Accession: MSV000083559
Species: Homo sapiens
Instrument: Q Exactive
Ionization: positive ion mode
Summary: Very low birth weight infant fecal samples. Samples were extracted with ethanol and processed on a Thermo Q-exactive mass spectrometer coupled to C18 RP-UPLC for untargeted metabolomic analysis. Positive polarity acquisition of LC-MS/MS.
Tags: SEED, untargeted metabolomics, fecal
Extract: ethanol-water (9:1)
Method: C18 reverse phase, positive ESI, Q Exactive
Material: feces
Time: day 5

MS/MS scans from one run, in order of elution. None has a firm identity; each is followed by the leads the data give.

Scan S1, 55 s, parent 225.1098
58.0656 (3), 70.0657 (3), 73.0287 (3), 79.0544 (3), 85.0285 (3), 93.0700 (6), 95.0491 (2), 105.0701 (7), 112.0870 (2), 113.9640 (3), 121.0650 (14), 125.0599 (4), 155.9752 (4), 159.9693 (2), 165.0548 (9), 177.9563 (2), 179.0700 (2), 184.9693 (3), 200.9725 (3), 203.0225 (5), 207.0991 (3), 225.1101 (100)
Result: Precursor loses H2O to 207.0991. Low-mass fragments fit 85.0285 C4H5O2+, 73.0287 C3H5O2+, 70.0657 C4H8N+, 58.0656 C3H8N+. Commonly read as 70.0657 (proline immonium), though other structures fit.

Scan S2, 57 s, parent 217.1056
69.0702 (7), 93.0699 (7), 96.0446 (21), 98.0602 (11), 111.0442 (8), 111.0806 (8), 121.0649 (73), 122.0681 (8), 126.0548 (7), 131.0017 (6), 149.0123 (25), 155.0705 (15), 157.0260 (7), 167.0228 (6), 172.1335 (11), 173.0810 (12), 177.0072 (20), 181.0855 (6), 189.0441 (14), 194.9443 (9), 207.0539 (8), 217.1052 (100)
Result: [M+Na]+ of C9H14N4O; best candidate, uncertain: Azimexon, CC(C)(N1CC1C#N)N1CC1C(N)=O. A better scan would help confirm this. Confidence 0.54.
Structure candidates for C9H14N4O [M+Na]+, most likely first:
  Azimexon, CC(C)(N1CC1C#N)N1CC1C(N)=O: 54%
  not listed: 46%

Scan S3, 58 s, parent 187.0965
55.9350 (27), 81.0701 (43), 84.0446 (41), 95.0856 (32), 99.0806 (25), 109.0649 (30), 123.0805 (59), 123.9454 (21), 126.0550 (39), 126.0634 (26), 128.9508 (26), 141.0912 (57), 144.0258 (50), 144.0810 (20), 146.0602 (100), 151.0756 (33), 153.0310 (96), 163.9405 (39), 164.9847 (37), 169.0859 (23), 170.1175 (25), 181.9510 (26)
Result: Precursor loses H2O to 169.0859, 2 H2O to 151.0756, CH2O2 to 141.0912, CH2O2 + H2O to 123.0805. Ion C9H15O4+, likely [M+H]+ of C9H14O4; structure open. Much of the strong signal is not assigned to this ion.

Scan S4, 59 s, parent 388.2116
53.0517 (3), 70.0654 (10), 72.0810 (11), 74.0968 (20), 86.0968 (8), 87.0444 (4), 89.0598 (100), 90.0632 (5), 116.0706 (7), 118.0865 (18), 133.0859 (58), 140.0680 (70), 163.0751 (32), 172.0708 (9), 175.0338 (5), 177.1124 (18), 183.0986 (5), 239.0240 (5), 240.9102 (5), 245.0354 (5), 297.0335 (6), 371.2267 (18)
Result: Ion formula probably C22H30NO5+. A better scan would help confirm this. Confidence 0.77.
Structure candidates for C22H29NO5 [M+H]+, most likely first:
  CCOC(=O)c1cc(C(C)(C)C)oc1CNC(=O)c1c(C)oc2c1CCCC2: 32%
  not listed: 68%

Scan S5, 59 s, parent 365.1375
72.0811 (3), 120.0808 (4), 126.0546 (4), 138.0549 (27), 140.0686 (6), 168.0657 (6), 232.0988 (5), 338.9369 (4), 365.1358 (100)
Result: Low-mass fragments fit 120.0808 C8H10N+, 72.0811 C4H10N+.

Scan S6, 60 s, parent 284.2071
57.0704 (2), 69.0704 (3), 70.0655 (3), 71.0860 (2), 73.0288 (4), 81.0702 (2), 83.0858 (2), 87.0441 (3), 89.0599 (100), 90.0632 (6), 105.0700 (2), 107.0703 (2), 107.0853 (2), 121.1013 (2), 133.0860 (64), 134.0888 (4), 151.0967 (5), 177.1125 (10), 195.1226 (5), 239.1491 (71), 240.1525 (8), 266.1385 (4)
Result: Precursor loses C2H7N to 239.1491. [M+NH4]+ of C12H26O6; best candidate, uncertain: 3,6,9,12,15-Pentaoxaheptadecan-1-ol, CCOCCOCCOCCOCCOCCO. Class: Organooxygen compounds. Confidence 0.55.
Structure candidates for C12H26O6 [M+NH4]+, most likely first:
  3,6,9,12,15-Pentaoxaheptadecan-1-ol, CCOCCOCCOCCOCCOCCO: 55%
  not listed: 45%

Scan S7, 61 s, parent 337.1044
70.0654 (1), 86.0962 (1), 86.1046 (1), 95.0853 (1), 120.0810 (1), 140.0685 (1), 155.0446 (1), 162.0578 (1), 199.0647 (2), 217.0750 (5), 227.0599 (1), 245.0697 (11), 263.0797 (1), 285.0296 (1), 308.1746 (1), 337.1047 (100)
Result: Low-mass fragments fit 155.0446 C6H7N2O3+, 120.0810 C8H10N+, 95.0853 C7H11+, 86.0962 C5H12N+, 70.0654 C4H8N+.

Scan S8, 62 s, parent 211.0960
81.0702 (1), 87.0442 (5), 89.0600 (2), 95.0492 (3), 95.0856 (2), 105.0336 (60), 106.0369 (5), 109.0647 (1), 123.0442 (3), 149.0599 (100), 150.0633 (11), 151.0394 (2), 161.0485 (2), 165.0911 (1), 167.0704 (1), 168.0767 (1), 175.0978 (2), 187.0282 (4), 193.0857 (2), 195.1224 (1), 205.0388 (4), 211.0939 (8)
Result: Tentatively 2-(2-Hydroxyethoxy)ethyl benzoate, O=C(OCCOCCO)c1ccccc1 or a related isomer (C11H14O4, [M+H]+). Confidence 0.52.
Structure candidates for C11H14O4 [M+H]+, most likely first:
  2-(2-Hydroxyethoxy)ethyl benzoate, O=C(OCCOCCO)c1ccccc1: 44%
  not listed: 56%

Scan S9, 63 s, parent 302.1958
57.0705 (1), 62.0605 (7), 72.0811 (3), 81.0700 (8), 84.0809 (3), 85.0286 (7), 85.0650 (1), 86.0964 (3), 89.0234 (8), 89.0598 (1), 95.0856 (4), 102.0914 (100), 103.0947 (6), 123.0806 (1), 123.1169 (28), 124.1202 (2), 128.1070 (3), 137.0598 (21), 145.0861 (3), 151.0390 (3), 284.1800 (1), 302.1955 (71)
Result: [M+H]+ of C15H27NO5; best candidate, uncertain: CC1(C)CC(OC(=O)CCC(=O)O)CC(C)(C)N1CCO. Confidence 0.62.
Structure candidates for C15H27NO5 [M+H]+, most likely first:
  CC1(C)CC(OC(=O)CCC(=O)O)CC(C)(C)N1CCO: 62%
  CC1(C)CC(O)CC(C)(C)N1CCOC(=O)CCC(=O)O: 5%
  CCON1C(C)(C)CC(OC(=O)CCC(=O)O)CC1(C)C: 4%
  CC(O)N1C(C)(C)CC(OC(=O)CCC(=O)O)CC1(C)C: 3%
  not listed: 26%

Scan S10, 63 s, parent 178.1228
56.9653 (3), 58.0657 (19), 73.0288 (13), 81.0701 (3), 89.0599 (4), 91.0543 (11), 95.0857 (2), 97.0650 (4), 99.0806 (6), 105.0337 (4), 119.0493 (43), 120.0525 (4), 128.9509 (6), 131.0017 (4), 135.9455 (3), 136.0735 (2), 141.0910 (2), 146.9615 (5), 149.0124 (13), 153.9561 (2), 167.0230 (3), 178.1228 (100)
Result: Precursor loses C3H9N to 119.0493. Ion C11H16NO+, likely [M]+ of C11H16NO; structure open. Confidence 0.81.
Structure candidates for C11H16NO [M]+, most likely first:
  trimethyl(phenacyl)azanium, C[N+](C)(C)CC(=O)c1ccccc1: 50%
  not listed: 50%

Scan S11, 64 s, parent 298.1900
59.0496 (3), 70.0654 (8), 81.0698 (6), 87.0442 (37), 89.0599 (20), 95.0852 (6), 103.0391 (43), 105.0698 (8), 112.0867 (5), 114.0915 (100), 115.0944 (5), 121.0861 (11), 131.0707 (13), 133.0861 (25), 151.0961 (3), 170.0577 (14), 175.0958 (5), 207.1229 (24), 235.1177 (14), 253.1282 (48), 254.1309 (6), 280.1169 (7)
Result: Low-mass fragments fit 121.0861 C5H13O3+, 105.0698 C8H9+, 89.0599 C4H9O2+, 87.0442 C4H7O2+, 70.0654 C4H8N+. Commonly read as 89.0599 (polyethylene glycol unit), though other structures fit.

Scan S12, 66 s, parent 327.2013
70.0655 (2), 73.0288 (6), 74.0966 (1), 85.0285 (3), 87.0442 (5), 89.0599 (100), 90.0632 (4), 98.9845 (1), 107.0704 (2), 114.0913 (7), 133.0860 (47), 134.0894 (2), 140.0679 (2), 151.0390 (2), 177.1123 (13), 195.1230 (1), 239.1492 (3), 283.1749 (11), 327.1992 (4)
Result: [M+H]+ of C14H30O8; best candidate, uncertain: heptaethylene glycol, OCCOCCOCCOCCOCCOCCOCCO. Class: Organooxygen compounds. Confidence 0.58.
Structure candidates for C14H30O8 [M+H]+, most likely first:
  heptaethylene glycol, OCCOCCOCCOCCOCCOCCOCCO: 58%
  not listed: 42%

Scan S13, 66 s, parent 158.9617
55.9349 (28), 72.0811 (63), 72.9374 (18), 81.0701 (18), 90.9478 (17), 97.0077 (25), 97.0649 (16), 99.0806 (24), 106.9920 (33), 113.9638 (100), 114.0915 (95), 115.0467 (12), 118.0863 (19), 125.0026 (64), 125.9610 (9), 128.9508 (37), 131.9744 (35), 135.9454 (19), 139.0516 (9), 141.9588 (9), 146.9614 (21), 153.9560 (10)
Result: Probably not a sample metabolite as such: iron adduct ion, FeC3H5NO3+. Confidence 0.96.

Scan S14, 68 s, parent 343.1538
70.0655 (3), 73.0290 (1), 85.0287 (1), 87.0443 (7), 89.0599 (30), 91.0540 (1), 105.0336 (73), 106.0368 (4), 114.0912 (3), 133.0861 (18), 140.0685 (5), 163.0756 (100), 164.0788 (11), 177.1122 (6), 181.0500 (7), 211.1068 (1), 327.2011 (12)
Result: [M+H]+ of C20H22O5; best candidate, uncertain: Di(propylene glycol) dibenzoate, CC(COCC(C)OC(=O)c1ccccc1)OC(=O)c1ccccc1. Class: Benzene and substituted derivatives. Confidence 0.58.
Structure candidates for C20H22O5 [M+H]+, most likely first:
  Di(propylene glycol) dibenzoate, CC(COCC(C)OC(=O)c1ccccc1)OC(=O)c1ccccc1: 58%
  2-(2-benzoyloxypropoxy)propyl benzoate, CC(COC(=O)c1ccccc1)OCC(C)OC(=O)c1ccccc1: 11%
  3-(3-benzoyloxypropoxy)propyl benzoate, O=C(OCCCOCCCOC(=O)c1ccccc1)c1ccccc1: 10%
  2-(1-benzoyloxypropan-2-yloxy)propyl benzoate, CC(COC(=O)c1ccccc1)OC(C)COC(=O)c1ccccc1: 9%
  not listed: 12%

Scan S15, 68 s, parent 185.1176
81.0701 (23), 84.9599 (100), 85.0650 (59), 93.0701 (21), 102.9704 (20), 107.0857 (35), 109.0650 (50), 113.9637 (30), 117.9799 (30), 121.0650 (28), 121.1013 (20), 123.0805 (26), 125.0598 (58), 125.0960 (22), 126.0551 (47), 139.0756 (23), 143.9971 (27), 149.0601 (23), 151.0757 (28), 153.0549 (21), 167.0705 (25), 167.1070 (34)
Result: Precursor loses H2O to 167.1070, C2H6O to 139.0756, C2H4O2 to 125.0960, CH2O2 + H2O to 121.1013. Ion C10H17O3+, likely [M+H]+ of C10H16O3; structure open. Confidence 0.82.
